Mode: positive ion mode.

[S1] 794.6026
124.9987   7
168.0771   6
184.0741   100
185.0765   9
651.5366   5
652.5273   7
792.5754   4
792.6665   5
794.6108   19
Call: C46H85NO7P+; most likely C46H84NO7P as [M+H]+. No structure assigned. Class: Glycerophospholipids. RT = 14.2 min.
Assigned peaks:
m/z 184.0741 C5H15NO4P+
m/z 652.5273 C35H75NO7P+
m/z 794.6108 C46H85NO7P+ precursor

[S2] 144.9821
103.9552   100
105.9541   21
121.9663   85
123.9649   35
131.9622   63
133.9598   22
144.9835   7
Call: Likely inorganic or metal-containing ion. RT = 14.0 min

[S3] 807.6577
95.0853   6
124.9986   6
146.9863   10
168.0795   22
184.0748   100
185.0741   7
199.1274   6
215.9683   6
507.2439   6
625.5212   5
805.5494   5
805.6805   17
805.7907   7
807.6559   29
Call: The ion is C44H92N2O8P+. RT = 14.2 min.
Assigned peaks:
m/z 95.0853 C7H11+
m/z 124.9986 C4HN2O3+
m/z 168.0795 C5H15NO3P+
m/z 625.5212 C34H74O7P+
m/z 807.6559 C44H92N2O8P+ precursor

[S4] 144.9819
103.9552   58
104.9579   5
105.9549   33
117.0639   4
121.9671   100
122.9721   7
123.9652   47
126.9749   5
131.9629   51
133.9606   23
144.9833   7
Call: Likely inorganic or metal-containing ion. RT = 13.5 min

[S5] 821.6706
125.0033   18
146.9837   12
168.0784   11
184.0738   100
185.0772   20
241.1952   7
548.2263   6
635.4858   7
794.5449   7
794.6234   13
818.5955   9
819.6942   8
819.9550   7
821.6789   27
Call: C45H94N2O8P+; most likely C45H93N2O8P as [M+H]+. No structure assigned. A better scan would help confirm this. RT = 14.2 min.
Assigned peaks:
m/z 146.9837 C4H4O4P+
m/z 168.0784 C5H15NO3P+
m/z 184.0738 C5H15NO4P+
m/z 241.1952 C18H25+
m/z 821.6789 C45H94N2O8P+ precursor

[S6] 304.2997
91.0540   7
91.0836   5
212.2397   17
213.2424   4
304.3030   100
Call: The ion is C21H38N+. A better scan would help confirm this. RT = 13.9 min

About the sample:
Organism or sample type: Tunicata
Acquired on: Bruker Maxis qTOF
Study design: Extracts of South African tunicates were profiled by LC-MS/MS for molecular networking. The runs are individual collected specimens with no designed comparison.
Preparation in this study: Tunicate extracts analysed on a Bruker Maxis qTOF mass spectrometer.
Setting: South Africa marine collection
Method: Bruker Maxis qTOF
Material: tunicate extract
Data set: South African Tunicate Collection
Accession: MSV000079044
